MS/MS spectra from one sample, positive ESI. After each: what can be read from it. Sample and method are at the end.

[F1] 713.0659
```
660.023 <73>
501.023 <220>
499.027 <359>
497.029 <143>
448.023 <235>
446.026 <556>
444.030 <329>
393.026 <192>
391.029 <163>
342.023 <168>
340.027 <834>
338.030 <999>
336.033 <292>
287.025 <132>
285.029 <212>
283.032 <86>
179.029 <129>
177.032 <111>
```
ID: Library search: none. Formula candidates: C18H26N4O24P+ (score 0.20, explains 100%). Retention 0.3 min.

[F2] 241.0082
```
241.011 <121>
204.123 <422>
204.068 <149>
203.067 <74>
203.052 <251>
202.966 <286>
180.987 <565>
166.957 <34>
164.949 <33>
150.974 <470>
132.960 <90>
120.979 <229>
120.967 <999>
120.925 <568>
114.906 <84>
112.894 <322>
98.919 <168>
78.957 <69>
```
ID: Likely inorganic or metal-containing ion. Confidence 0.80. Retention 0.4 min.

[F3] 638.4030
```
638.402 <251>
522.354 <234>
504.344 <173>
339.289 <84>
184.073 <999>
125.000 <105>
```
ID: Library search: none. Formula candidates: C31H61NO10P+ (score 0.49, explains 96%). Retention 1.7 min.

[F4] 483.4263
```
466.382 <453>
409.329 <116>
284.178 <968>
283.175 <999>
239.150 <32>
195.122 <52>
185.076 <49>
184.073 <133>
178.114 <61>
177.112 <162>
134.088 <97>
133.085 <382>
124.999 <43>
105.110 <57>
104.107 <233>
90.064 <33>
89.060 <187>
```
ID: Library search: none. No formula scored well. Low-mass fragments fit 104.107 C5H14NO+, 89.060 C4H9O2+. Commonly read as 104.107 (choline), 89.060 (polyethylene glycol unit), though other structures fit. Retention 2.0 min.

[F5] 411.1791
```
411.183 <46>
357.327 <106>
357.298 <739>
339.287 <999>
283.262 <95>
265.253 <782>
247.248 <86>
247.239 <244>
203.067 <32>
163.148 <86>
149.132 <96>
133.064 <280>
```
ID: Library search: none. No formula scored well. Low-mass fragments fit 163.148 C12H19+, 149.132 C11H17+. Retention 2.8 min.

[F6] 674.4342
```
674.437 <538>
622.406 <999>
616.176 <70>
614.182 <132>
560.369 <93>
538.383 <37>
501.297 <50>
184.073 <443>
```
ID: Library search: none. Formula candidates: C33H66NNaO9P+ (score 0.17, explains 73%). Retention 2.9 min.

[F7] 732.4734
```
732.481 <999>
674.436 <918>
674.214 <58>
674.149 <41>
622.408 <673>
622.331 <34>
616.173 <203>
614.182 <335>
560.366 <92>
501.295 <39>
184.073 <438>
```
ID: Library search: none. Formula candidates: C47H62N3O4+ (score 0.08, explains 53%). Retention 2.9 min.

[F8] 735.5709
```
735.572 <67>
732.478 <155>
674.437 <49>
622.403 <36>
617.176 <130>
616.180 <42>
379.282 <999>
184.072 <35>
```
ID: Probably MG 18:1, C21H40O4, as [2M+Na]+. Another ion of the same compound would help confirm this. Confidence 0.79. Retention 2.9 min.
Peak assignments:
- 379.282 C21H40NaO4+
- 735.572 precursor

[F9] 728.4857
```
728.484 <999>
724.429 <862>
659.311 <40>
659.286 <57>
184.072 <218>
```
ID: Ion formula probably C39H71NO9P+. Retention 3.5 min.

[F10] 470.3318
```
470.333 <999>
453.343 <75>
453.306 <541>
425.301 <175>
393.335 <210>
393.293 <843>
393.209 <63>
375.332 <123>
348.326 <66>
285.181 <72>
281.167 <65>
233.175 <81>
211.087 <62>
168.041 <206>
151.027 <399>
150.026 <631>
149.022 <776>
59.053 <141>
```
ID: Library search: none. No formula scored well. Precursor loses NH3 to 453.306. Retention 3.6 min.

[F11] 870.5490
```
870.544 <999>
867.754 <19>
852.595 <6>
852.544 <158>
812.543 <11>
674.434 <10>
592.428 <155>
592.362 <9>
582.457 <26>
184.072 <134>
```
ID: Ion formula probably C46H81NO12P+. Confidence 0.63. Retention 3.9 min.
Peak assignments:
- 184.072 C5H15NO4P+
- 582.457 C30H64NO9+
- 592.362 C29H55NO9P+
- 592.428 C35H61O5P+•
- 812.543 C44H79NO10P+ (C2H2O2 lost)
- 870.544 precursor
Chance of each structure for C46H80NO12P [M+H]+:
- CCC=CCC(C=CC1C2CC(OO2)C1CC=CCCCC(=O)OC(COC(=O)CCCCCCCC=CCCCCCCCC)COP(=O)([O-])OCC[N+](C)(C)C)OO, p=22%
- CCC=CCC=CCC=CCCCCCCCC(=O)OCC(COP(=O)([O-])OCC[N+](C)(C)C)OC(=O)CCCC=CCC1C(O)CC(O)OC1C=CC(O)CCCCC, p=5%
- none of these, p=73%

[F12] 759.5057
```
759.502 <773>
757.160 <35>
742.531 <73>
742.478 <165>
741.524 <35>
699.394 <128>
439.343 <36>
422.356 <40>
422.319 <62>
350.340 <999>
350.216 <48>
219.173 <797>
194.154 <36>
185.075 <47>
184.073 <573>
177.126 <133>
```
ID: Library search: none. Formula candidates: C45H67N4O6+ (score 0.17, explains 76%). Precursor loses NH3 to 742.478. Retention 4.5 min.

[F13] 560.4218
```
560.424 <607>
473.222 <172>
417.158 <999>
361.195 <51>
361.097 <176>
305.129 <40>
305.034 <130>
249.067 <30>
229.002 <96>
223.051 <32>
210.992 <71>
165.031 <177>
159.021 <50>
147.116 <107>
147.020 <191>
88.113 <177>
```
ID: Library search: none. No formula scored well. Low-mass fragments fit 147.116 C11H15+, 88.113 C5H14N+. Retention 4.7 min.

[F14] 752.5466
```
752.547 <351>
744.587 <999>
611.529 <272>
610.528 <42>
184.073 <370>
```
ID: Ion formula probably C43H77NO7P+. The selected precursor is its M+2 isotope peak. Retention 6.7 min.

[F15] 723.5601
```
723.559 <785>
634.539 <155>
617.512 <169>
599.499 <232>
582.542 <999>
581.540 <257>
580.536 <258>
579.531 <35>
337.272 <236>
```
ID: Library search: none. Formula candidates: C38H80N2O8P+ (score 0.09, explains 95%). Precursor loses C2H8NO4P to 582.542. Retention 7.4 min.

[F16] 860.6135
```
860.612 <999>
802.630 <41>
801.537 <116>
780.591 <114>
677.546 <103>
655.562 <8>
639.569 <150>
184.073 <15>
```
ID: Probably PC 42:7, C50H86NO8P, as [M+H]+. Confidence 0.72. Retention 7.6 min.
Peak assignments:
- 184.073 C5H15NO4P+
- 639.569 C43H75O3+
- 655.562 C43H75O4+
- 780.591 C45H83NO7P+ (C5H4O lost)
- 860.612 precursor

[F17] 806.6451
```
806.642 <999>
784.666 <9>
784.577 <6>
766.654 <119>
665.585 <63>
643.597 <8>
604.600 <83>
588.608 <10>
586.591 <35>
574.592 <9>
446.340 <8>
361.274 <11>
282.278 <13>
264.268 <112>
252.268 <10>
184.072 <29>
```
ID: Probably HexCer 40:1;O2, C46H89NO8, as [M+Na]+. Confidence 0.76. Retention 7.9 min.
Peak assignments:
- 252.268 C17H34N+
- 264.268 C18H34N+
- 282.278 C18H36NO+
- 361.274 C23H37O3+
- 643.597 C41H80NaO3+
- 806.642 precursor

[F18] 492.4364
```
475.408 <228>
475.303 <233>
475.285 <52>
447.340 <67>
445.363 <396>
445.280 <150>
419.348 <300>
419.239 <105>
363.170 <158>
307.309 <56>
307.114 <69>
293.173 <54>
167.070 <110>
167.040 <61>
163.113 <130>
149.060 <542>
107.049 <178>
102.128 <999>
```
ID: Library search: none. Formula candidates: C26H58N3O5+ (score 0.14, explains 47%). Low-mass fragments fit 107.049 C7H7O+, 102.128 C6H16N+. Retention 8.3 min.

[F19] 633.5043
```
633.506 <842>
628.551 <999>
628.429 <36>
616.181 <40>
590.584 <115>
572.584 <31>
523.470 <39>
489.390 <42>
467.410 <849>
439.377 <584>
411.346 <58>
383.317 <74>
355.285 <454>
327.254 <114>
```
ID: Ion formula C37H70NaO6+; adduct and structure open. Class: Glycerolipids. Another ion of the same compound would help confirm this. Confidence 0.98. Retention 8.4 min.
Peak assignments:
- 327.254 C19H35O4+
- 355.285 C21H39O4+
- 383.317 C23H43O4+
- 467.410 C29H55O4+
- 489.390 C29H54NaO4+
- 633.506 precursor

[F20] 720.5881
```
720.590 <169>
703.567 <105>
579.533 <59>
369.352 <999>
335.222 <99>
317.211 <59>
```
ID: Ion formula probably C45H79NNaO4+. Another ion of the same compound would help confirm this. Confidence 0.89. Retention 8.9 min.
Peak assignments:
- 317.211 C20H29O3+
- 335.222 C20H31O4+
- 369.352 C27H45+
- 703.567 C45H76NaO4+ (NH3 lost)
- 720.590 precursor

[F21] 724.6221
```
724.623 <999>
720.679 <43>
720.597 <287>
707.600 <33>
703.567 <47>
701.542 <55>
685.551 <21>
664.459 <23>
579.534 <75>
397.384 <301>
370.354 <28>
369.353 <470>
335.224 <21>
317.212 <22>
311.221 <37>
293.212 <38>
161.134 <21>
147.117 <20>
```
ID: Ion formula probably C47H82NO4+. Confidence 0.79. Retention 9.1 min.
Peak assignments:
- 147.117 C11H15+
- 293.212 C18H29O3+
- 311.221 C18H31O4+
- 317.212 C20H29O3+
- 369.353 C27H45+
- 397.384 C29H49+
- 579.534 C37H71O4+
- 707.600 C47H79O4+ (NH3 lost)
- 724.623 precursor

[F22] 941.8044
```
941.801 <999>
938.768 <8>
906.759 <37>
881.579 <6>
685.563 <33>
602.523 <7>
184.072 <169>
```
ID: Ion formula probably C55H110N2O7P+. Confidence 0.59. Retention 9.2 min.
Peak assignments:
- 184.072 C5H15NO4P+
- 685.563 C39H78N2O5P+
- 941.801 precursor
Chance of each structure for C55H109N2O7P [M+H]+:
- CCCCCCCCCCCC=CC(OC(=O)CCCCCCCCCCCCCCC)C(COP(=O)([O-])OCC[N+](C)(C)C)NC(=O)CCCCCCCCCCCCCCCCC, p=7%
- CCCCCCCCCCCCCC=CC(OC(=O)CCCCCCCCCCCCCCC)C(COP(=O)([O-])OCC[N+](C)(C)C)NC(=O)CCCCCCCCCCCCCCC, p=4%
- none of these, p=89%

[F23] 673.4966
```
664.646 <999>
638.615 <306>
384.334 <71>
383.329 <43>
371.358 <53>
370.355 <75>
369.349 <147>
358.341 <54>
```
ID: Likely inorganic or metal-containing ion. Confidence 0.80. Retention 9.3 min.

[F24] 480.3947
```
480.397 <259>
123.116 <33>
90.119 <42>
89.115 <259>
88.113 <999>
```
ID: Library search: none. Formula candidates: C31H50N3O+ (score 0.27, explains 53%). Low-mass fragments fit 88.113 C5H14N+. Retention 9.5 min.

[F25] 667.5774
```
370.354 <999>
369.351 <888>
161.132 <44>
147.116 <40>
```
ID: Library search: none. Formula candidates: C43H75N2O3+ (score 0.10, explains 94%). Retention 10.8 min.

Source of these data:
Organism or sample type: Mus musculus
Time: 10 months
Treatment: maternal Western diet plus BPA
Material: plasma
Data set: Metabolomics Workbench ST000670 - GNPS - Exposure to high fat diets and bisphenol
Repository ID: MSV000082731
